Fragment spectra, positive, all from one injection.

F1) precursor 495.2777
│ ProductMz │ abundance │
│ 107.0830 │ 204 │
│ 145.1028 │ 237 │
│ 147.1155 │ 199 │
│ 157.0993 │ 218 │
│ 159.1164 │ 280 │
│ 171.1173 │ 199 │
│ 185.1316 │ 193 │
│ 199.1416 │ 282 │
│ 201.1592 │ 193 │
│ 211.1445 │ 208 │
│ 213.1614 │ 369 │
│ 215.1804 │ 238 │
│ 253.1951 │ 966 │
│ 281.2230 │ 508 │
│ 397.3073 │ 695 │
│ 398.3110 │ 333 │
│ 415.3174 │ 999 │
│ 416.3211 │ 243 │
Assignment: Peaks explained: 415.3174 C27H43O3+, 253.1951 C19H25+. C27H43O6S+; most likely C27H46O8S as [M+H-2H2O]+. No structure assigned. Likely class: Steroids and steroid derivatives. Retention time: 254 s.
Candidates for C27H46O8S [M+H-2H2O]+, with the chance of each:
  CC(CCC1OCC1COS(=O)(=O)O)C1CCC2C3C(O)CC4CC(O)CCC4(C)C3CC(O)C12C (in silico), p=0.08
  CC(COS(=O)(=O)O)C(=O)CCC(C)C1CCC2C3C(O)CC4CC(O)CCC4(C)C3CC(O)C12C (in silico), p=0.03
  not listed, p=0.89

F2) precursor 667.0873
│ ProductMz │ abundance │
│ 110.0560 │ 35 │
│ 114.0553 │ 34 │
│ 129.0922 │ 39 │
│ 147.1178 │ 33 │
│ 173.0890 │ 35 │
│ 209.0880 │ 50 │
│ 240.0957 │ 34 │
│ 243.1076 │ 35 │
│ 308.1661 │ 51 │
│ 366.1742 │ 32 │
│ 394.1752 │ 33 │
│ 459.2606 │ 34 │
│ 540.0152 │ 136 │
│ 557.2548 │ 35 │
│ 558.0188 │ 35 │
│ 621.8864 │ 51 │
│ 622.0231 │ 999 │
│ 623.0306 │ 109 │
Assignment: No annotation. Retention time: 216 s.

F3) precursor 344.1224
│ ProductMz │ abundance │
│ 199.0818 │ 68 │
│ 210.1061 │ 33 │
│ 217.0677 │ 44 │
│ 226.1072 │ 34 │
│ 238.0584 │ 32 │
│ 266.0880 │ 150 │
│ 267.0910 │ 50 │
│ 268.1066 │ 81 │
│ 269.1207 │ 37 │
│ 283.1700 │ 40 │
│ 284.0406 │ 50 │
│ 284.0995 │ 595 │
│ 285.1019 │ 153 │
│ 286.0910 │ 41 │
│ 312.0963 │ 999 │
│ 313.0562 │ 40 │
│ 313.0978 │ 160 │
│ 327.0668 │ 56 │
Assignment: Mass differences fit CH4O to 312.0963, C2H4O2 to 284.0995. Retention time: 151 s.

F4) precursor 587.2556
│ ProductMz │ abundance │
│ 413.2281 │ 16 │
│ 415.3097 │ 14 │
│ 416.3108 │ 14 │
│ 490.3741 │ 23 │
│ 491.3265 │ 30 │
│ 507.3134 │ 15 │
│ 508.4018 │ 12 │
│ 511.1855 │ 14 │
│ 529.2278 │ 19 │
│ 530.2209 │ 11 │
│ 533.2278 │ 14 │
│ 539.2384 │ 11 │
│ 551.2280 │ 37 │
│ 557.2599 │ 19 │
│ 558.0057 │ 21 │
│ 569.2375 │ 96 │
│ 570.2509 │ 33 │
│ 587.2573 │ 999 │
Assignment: Mass differences fit 3 H2O to 533.2278. Retention time: 260 s.

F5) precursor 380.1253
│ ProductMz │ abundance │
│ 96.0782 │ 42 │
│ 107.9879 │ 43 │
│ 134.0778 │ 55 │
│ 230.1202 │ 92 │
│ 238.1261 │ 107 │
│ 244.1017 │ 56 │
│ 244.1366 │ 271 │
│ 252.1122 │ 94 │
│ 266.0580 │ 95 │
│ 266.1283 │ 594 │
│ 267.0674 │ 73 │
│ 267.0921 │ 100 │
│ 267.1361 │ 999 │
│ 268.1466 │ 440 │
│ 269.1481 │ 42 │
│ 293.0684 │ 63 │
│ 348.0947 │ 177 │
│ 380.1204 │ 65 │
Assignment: Candidate ion formulas, none certain: C17H22N3O5S+ (score 0.28, explains 88%). Retention time: 232 s.

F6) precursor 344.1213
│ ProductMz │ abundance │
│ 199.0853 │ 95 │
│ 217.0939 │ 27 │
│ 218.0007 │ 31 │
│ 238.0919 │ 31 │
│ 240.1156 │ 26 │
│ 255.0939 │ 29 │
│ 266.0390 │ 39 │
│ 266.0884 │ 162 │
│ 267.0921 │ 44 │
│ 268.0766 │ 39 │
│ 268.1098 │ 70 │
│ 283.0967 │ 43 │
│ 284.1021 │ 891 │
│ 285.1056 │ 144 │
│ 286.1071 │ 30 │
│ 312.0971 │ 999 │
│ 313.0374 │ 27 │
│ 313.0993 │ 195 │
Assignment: Mass differences fit CH4O to 312.0971, C2H4O2 to 284.1021. Retention time: 157 s.

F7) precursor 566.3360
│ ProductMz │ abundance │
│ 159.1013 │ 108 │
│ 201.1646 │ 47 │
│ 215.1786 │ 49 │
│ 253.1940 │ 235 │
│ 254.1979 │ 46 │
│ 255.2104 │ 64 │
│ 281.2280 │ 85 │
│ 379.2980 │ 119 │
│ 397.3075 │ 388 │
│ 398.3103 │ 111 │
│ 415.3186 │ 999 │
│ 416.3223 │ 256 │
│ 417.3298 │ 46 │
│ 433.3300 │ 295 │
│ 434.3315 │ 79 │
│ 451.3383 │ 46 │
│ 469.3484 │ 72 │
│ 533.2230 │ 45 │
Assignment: Peaks explained: 433.3300 C24H49O4S+, 253.1940 C19H25+, 159.1013 C8H15O3+. The ion is C27H52NO9S+. Retention time: 252 s.

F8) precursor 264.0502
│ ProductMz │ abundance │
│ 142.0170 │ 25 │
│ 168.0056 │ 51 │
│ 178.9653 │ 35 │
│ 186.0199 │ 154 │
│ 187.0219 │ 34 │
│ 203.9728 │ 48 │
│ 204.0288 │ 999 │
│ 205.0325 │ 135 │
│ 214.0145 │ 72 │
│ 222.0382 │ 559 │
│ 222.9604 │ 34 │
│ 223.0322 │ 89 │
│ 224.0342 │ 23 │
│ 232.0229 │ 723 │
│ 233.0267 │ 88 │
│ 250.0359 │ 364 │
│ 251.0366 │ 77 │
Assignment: Mass differences fit CH4O to 232.0229, C2H2O to 222.0382, C2H4O2 to 204.0288. Fragments: 232.0229 C11H6NO5+, 222.0382 C10H8NO5+, 204.0288 C10H6NO4+. Tentative composition C12H10NO6+. Retention time: 183 s.

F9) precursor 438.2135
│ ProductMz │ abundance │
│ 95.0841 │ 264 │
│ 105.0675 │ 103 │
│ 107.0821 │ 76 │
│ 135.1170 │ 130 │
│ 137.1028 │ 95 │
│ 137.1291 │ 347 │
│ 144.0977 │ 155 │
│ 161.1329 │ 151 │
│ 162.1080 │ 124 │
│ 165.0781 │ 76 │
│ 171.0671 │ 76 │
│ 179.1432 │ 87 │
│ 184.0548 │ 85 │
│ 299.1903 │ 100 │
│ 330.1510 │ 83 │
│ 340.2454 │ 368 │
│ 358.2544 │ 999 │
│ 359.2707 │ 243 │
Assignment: Tentative composition C22H32NO8+. This ion alone may not settle the call. Much of the strong signal is not assigned to this ion. Retention time: 219 s.

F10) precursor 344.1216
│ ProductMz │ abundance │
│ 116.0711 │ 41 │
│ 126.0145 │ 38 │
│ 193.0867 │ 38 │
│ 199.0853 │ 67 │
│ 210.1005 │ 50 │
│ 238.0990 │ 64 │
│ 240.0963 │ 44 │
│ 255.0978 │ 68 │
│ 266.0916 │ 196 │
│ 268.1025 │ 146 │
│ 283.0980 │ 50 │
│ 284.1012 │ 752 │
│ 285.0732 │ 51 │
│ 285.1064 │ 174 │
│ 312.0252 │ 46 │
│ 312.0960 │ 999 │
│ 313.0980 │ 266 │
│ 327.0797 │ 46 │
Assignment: Mass differences fit CH4O to 312.0960, C2H4O2 to 284.1012. Retention time: 152 s.

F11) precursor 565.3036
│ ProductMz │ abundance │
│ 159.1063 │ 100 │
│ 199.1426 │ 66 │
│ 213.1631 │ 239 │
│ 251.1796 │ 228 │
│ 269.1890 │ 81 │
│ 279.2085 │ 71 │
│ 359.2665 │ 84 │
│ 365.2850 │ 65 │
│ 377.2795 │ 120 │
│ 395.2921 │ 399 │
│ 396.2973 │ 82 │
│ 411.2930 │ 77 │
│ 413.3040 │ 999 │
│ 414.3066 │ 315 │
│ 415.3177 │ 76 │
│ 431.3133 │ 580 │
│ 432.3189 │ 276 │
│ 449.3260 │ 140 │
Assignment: Fragments: 449.3260 C24H49O5S+, 413.3040 C24H45O3S+, 251.1796 C19H23+, 213.1631 C16H21+. C27H49O10S+; most likely C27H48O10S as [M+H]+. No structure assigned. Retention time: 239 s.

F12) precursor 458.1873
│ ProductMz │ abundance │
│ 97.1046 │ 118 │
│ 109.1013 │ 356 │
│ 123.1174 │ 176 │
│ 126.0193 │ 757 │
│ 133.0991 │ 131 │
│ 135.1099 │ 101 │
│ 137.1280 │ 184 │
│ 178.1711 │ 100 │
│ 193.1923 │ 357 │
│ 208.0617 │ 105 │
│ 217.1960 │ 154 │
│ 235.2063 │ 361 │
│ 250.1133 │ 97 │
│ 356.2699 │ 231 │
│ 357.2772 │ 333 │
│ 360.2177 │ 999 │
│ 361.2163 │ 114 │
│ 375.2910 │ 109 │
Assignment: Small ions: 126.0193 C5H4NO3+, 123.1174 C9H15+, 109.1013 C8H13+. Retention time: 238 s.

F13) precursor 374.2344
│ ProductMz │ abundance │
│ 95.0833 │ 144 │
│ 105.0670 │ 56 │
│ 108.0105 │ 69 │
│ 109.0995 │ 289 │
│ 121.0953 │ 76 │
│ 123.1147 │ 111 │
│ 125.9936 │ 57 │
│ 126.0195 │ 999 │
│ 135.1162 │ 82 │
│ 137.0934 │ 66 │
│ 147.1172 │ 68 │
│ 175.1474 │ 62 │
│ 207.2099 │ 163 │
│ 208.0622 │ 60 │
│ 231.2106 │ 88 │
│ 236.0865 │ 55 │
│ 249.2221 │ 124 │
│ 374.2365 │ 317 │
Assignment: Assigned ions: 249.2221 C17H29O+, 231.2106 C17H27+, 207.2099 C15H27+, 135.1162 C10H15+, 126.0195 C5H4NO3+, 109.0995 C8H13+. Tentative composition C19H36NO4S+. Retention time: 261 s.

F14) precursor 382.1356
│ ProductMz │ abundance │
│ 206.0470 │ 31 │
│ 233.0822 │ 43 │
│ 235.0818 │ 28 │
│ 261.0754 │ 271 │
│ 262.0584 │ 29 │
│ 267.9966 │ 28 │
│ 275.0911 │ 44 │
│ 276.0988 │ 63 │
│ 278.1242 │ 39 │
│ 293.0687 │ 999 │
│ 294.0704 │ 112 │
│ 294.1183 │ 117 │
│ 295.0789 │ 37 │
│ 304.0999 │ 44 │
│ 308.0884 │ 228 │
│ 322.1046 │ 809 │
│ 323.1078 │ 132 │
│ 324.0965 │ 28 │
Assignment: No annotation. Retention time: 227 s.

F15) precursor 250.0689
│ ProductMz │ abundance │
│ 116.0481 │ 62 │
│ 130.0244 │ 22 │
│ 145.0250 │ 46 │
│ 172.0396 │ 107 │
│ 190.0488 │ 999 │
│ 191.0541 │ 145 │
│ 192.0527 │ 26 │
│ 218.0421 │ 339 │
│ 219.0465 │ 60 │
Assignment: Mass differences fit CH4O to 218.0421, C2H4O2 to 190.0488. Candidate ion formulas, none certain: C10H11F3NO3+ (score 0.25, explains 81%). Retention time: 151 s.

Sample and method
Source given for the study: animalia
Acquired on: maXis
Preparation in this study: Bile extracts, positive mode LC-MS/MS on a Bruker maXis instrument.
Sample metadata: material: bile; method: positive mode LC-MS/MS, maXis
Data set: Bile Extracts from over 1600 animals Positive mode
